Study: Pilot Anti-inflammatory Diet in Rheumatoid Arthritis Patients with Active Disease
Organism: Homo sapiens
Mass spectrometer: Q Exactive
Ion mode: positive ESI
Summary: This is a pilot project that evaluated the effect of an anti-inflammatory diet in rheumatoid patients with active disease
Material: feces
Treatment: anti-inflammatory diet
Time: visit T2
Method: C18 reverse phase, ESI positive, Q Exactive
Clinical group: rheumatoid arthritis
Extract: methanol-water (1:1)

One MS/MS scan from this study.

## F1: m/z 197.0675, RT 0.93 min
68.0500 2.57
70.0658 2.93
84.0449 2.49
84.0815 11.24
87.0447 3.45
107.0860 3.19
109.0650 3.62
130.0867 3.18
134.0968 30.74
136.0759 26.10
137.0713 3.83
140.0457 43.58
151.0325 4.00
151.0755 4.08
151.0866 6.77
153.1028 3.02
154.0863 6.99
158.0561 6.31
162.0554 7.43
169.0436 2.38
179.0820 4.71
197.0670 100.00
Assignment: C7H9N4O3+; most likely C7H8N4O3 as [M+H]+. No structure assigned.
